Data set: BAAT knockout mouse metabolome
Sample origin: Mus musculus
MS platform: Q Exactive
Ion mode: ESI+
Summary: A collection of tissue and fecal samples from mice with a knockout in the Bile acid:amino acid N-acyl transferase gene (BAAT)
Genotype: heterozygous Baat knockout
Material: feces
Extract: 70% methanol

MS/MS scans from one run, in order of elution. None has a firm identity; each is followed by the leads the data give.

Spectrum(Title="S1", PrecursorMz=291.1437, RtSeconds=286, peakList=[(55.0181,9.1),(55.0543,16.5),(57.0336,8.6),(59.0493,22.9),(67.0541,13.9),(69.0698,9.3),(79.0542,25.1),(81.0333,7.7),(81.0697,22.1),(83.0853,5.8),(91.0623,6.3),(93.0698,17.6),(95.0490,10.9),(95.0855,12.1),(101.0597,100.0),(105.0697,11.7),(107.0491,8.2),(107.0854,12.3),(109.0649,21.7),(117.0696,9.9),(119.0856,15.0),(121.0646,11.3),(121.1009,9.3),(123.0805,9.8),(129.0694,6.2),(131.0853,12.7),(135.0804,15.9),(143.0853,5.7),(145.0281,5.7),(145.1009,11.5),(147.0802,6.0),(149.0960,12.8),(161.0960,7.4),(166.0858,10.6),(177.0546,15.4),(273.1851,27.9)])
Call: Ranked ion formulas (unconfirmed): C13H23O7+, score 0.84. Top candidate: [M+H]+ of C13H22O7. If C13H23O7+: fragments: 177.0546 C10H9O3+, 161.0960 C11H13O+, 149.0960 C10H13O+, 147.0802 C10H11O+, 145.1009 C11H13+, 145.0281 C9H5O2+, 143.0853 C11H11+, 135.0804 C9H11O+, 131.0853 C10H11+, 129.0694 C10H9+, 123.0805 C8H11O+, 121.1009 C9H13+, 121.0646 C8H9O+, 119.0856 C9H11+, 117.0696 C9H9+, 109.0649 C7H9O+, 107.0854 C8H11+, 107.0491 C7H7O+, 105.0697 C8H9+, 101.0597 C5H9O2+, 95.0855 C7H11+, 95.0490 C6H7O+, 93.0698 C7H9+, 83.0853 C6H11+, 81.0697 C6H9+, 81.0333 C5H5O+, 79.0542 C6H7+, 69.0698 C5H9+, 67.0541 C5H7+, 59.0493 C3H7O+, 57.0336 C3H5O+, 55.0543 C4H7+, 55.0181 C3H3O+. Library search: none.

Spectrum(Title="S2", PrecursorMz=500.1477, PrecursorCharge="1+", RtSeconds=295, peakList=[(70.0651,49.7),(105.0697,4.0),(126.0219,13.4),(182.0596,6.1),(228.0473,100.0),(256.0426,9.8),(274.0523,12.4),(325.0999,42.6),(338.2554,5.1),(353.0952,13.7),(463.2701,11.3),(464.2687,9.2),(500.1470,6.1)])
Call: By mass alone: 70.0651 C4H8N+. Commonly read as 70.0651 (proline immonium), though other structures fit. Ranked ion formulas (unconfirmed): C24H26N3O7S+, score 0.24. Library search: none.

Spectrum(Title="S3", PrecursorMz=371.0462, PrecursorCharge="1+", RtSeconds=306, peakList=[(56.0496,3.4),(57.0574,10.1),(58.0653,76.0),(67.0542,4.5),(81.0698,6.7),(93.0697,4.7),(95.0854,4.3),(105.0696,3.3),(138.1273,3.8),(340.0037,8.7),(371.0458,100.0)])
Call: Precursor loses CH5N to 340.0037. By mass alone: 95.0854 C7H11+, 93.0697 C7H9+, 81.0698 C6H9+, 67.0542 C5H7+, 58.0653 C3H8N+. No confident formula. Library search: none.
